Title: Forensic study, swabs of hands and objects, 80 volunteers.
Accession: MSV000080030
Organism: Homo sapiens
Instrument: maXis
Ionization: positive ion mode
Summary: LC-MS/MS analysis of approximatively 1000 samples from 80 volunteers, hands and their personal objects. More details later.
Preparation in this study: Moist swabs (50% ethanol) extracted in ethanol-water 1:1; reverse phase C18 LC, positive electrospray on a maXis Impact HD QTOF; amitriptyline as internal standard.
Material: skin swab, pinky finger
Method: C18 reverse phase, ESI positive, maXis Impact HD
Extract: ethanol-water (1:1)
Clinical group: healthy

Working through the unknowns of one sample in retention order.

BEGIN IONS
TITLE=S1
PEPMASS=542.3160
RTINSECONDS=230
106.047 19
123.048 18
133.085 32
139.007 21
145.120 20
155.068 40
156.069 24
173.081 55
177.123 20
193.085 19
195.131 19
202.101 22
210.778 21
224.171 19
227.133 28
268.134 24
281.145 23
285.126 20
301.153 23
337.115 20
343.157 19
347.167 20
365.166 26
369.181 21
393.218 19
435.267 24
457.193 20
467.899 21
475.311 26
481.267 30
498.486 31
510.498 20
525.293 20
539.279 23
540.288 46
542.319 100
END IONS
Best ion formula, uncertain: C24H48NO12+. A better scan would help confirm this.

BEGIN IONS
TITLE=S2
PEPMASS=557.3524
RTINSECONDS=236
85.064 30 C5H9O+
87.045 12 C4H7O2+
95.080 10
98.889 10
102.069 9
103.075 100 C5H11O2+
104.847 12
107.067 10
115.069 11
123.085 10
129.093 48
133.086 29 C6H13O3+
134.095 10
147.101 30 C7H15O3+
148.119 11
161.112 13
166.091 10
173.117 26 C9H17O3+
175.095 9 C8H15O4+
177.116 22
184.071 11
191.128 22 C9H19O4+
197.161 10
217.145 11
221.134 16
232.118 10
235.166 10
274.114 11
282.140 10
285.136 12
301.103 9
463.686 9
525.787 12
554.292 9
554.336 11
557.353 17 C26H53O12+ precursor
END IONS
Best ion formula, uncertain: C26H53O12+. Estimated probability 0.80.
Ranked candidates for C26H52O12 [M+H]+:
  C=CCOCCOCCOCCOCCOCCOCCOCCOCCOCCOCCOCCOC: 0.06
  COCCOCCOCCOCCOCCOCCOCCOCCOCCOCCC(=O)OC(C)(C)C: 0.05
  something else: 0.89

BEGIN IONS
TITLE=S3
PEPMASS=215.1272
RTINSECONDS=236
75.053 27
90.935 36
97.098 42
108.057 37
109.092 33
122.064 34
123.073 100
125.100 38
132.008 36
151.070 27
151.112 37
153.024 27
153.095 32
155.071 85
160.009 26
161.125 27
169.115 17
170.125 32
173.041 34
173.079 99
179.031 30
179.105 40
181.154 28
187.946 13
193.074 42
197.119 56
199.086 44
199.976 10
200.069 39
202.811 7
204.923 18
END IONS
The ion is C11H19O4+. A better scan would help confirm this. Some main peaks are unassigned, so the spectrum may be mixed.

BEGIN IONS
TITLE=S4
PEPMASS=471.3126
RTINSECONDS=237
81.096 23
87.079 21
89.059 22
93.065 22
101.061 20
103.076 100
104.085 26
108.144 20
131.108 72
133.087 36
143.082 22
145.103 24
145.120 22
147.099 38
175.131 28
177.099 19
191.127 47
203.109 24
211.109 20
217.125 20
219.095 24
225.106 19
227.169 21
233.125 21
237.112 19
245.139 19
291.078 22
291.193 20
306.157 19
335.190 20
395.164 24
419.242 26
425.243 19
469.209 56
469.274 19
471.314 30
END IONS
Best ion formula, uncertain: C22H47O10+. A better scan would help confirm this. Some main peaks are unassigned, so the spectrum may be mixed.

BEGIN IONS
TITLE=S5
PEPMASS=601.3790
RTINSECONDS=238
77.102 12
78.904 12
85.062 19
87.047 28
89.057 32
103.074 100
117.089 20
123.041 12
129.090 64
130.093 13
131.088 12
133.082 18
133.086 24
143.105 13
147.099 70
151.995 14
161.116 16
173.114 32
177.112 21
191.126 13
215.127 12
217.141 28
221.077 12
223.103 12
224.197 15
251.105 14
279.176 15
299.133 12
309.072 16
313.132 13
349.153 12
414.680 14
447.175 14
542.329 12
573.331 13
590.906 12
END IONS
Best ion formula, uncertain: C28H57O13+. Some main peaks are unassigned, so the spectrum may be mixed.

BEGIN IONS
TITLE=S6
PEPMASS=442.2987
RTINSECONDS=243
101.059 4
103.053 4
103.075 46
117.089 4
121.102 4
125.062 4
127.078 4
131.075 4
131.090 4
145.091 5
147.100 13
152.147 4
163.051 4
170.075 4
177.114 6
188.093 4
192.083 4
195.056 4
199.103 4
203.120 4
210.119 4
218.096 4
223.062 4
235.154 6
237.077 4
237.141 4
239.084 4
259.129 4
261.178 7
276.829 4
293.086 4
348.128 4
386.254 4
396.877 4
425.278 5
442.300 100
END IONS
Fragments with one fitting formula: 121.102 C9H13+, 103.053 C8H7+.

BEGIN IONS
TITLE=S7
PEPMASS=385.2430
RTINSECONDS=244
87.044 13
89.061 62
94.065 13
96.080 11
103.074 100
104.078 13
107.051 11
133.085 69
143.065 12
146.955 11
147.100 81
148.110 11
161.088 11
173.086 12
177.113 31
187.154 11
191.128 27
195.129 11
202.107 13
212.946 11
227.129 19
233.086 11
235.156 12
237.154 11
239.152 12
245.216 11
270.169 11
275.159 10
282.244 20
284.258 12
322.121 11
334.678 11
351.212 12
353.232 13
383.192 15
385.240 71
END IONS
[M+H]+ of C17H36O9; best candidate, uncertain: COCCOCCOCCOCCOCCOCCOCCOCCO.

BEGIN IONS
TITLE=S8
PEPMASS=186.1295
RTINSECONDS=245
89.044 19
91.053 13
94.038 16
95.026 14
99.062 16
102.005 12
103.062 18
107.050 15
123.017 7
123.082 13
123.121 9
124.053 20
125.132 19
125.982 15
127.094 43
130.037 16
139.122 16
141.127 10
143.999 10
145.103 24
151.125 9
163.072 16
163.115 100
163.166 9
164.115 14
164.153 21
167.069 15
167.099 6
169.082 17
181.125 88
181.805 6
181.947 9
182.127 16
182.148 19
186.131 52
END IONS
Fragments with one fitting formula: 125.132 C9H17+.

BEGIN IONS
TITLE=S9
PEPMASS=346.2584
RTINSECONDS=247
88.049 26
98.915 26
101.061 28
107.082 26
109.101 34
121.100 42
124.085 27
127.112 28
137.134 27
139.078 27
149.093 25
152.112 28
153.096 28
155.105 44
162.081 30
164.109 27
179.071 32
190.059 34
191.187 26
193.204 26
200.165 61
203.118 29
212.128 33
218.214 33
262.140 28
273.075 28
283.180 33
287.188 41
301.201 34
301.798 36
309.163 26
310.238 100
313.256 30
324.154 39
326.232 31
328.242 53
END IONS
Best ion formula, uncertain: C18H36NO5+. A better scan would help confirm this. Some main peaks are unassigned, so the spectrum may be mixed.

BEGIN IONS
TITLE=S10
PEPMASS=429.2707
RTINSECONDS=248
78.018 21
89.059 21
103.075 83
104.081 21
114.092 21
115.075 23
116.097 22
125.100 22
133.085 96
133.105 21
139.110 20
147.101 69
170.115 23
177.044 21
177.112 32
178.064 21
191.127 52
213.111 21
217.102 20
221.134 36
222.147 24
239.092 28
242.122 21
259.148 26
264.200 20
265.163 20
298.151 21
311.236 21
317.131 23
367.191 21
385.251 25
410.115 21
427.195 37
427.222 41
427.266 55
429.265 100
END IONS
Best ion formula, uncertain: C19H41O10+. A better scan would help confirm this.

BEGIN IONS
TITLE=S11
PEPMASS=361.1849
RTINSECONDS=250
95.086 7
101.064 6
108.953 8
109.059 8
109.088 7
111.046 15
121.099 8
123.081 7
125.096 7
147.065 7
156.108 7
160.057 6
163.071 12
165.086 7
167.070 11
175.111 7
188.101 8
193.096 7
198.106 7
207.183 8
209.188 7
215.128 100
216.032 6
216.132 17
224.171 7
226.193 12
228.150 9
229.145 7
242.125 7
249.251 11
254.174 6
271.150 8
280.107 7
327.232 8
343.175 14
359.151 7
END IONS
Ranked ion formulas (unconfirmed): C18H25N4O4+, score 0.11. Losses from the precursor: H2O to 343.175, C6H10O4 to 215.128. Fragments with one fitting formula: 123.081 C8H11O+, 95.086 C7H11+.

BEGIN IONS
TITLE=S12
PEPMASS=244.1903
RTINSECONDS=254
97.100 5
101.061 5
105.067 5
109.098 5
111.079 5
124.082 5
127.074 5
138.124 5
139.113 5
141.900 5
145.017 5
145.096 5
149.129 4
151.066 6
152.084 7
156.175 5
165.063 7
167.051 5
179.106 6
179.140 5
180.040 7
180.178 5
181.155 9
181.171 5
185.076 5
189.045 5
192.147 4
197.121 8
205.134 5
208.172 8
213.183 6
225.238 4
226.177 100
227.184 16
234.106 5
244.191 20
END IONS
The ion is C13H26NO3+.

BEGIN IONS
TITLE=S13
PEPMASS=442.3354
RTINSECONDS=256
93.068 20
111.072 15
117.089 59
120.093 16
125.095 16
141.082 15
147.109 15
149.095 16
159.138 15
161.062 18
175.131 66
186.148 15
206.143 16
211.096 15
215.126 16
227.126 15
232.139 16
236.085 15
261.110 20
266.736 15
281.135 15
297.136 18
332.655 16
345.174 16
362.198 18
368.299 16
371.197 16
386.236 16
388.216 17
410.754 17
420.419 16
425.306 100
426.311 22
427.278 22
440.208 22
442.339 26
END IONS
Best ion formula, uncertain: C21H48NO8+.

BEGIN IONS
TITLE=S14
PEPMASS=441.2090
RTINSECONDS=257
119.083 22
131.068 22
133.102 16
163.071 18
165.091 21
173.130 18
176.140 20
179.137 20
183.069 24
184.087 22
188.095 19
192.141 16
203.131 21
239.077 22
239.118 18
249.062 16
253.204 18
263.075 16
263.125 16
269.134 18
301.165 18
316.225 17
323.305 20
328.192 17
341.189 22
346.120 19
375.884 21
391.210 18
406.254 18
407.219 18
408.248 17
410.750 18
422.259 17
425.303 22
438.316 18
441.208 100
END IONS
Best ion formula, uncertain: C20H34NaO9+. Another ion of the same compound would help confirm this.

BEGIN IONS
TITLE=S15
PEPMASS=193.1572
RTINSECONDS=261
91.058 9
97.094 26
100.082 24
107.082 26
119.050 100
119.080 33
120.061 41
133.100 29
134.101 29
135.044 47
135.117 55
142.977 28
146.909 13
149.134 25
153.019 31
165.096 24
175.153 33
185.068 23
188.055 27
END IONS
Fragments with one fitting formula: 135.117 C10H15+, 133.100 C10H13+.
